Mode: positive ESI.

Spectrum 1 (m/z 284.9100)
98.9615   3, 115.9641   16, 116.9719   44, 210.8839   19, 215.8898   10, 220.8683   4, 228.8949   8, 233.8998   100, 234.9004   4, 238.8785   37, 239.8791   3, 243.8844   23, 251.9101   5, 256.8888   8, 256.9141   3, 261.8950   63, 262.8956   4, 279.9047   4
Likely inorganic or metal-containing ion. Observed at 11.3 min.

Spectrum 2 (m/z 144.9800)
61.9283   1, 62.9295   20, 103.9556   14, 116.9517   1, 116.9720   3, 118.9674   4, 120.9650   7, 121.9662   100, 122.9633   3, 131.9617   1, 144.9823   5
Likely inorganic or metal-containing ion. Observed at 11.2 min.

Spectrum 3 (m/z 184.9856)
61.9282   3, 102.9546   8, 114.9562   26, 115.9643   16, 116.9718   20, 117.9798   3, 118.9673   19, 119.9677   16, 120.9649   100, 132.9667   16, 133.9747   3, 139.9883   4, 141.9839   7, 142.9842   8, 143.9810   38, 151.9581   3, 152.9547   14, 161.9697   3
Likely inorganic or metal-containing ion. Observed at 11.2 min.

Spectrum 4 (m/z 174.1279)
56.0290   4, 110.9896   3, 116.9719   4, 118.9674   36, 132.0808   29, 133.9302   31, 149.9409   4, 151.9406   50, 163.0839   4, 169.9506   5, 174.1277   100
Tentative composition C12H16N+. This scan alone may not settle the call. Observed at 11.2 min.

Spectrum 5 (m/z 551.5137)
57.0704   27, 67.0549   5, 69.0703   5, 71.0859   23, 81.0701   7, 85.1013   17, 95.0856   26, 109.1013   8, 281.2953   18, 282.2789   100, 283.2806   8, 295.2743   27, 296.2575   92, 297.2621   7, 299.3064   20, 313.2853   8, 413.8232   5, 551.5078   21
Tentative composition C34H67N2O3+. This scan alone may not settle the call. Observed at 11.2 min.
Annotated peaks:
  313.2853 C18H37N2O2+
  299.3064 C18H39N2O+
  296.2575 C18H34NO2+
  295.2743 C18H35N2O+
  282.2789 C18H36NO+
  281.2953 C18H37N2+
  109.1013 C8H13+
  95.0856 C7H11+
  85.1013 C6H13+
  81.0701 C6H9+
  71.0859 C5H11+
  69.0703 C5H9+
  67.0549 C5H7+
  57.0704 C4H9+

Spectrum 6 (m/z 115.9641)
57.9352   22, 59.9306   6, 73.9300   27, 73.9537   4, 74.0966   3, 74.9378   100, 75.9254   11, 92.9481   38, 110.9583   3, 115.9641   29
Likely inorganic or metal-containing ion. Observed at 11.2 min.

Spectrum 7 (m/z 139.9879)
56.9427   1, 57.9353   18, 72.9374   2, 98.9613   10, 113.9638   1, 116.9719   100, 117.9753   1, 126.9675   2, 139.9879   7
Likely inorganic or metal-containing ion. Observed at 11.2 min.

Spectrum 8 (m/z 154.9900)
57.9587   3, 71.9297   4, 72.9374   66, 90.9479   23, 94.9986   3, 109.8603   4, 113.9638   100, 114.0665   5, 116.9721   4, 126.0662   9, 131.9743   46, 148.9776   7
Likely inorganic or metal-containing ion. Observed at 11.2 min.

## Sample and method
Instrument: Q Exactive
Study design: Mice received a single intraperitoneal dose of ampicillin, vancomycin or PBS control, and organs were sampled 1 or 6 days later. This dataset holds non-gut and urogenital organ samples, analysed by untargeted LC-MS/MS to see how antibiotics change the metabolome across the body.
Sample metadata: run type: blank
Dataset: ABX 3D Mouse Plates 22-28
